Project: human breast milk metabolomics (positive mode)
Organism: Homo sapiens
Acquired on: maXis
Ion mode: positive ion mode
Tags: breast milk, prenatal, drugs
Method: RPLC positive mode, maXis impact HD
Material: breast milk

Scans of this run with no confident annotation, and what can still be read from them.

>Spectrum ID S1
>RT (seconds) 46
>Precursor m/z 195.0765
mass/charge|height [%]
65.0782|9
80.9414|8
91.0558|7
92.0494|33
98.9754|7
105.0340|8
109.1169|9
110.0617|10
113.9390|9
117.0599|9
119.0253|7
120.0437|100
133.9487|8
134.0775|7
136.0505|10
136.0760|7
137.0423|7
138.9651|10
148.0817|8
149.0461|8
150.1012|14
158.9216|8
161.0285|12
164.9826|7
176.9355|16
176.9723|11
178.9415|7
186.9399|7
Losses from the precursor: C2H5NO2 to 120.0437. Assigned ions: 120.0437 C7H6NO+, 110.0617 C6H8NO+, 105.0340 C7H5O+, 92.0494 C6H6N+. [M+H]+ of C9H10N2O3; best candidate, uncertain: 4-Aminohippuric acid, Nc1ccc(C(=O)NCC(=O)O)cc1. Likely class: Benzene and substituted derivatives.
Candidates for C9H10N2O3 [M+H]+, with the chance of each: 4-Aminohippuric acid, Nc1ccc(C(=O)NCC(=O)O)cc1: 0.58; Cc1ccnc(C(=O)OC(=O)CN)c1: 0.07; 4-pyridylacetylglycine, O=C(O)CNC(=O)Cc1ccncc1: 0.04; something else: 0.31

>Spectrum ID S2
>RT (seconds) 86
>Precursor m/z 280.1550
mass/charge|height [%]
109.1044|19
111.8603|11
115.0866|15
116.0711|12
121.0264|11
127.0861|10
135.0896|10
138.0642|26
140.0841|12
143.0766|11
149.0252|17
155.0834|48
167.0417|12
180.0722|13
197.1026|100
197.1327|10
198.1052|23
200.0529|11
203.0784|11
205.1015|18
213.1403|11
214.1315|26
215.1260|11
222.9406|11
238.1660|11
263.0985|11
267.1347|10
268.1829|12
Small ions: 116.0711 C5H10NO2+, 115.0866 C5H11N2O+.

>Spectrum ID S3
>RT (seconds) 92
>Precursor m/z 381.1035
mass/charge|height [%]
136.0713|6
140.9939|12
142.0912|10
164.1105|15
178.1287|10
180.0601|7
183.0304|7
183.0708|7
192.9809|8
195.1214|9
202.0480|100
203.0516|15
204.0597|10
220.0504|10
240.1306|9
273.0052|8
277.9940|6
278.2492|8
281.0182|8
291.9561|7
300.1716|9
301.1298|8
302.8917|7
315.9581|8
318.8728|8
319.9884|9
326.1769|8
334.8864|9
[2M+Na]+ of C9H9NO3; best candidate, uncertain: Hippuric acid, O=C(O)CNC(=O)c1ccccc1. This ion alone may not settle the call.
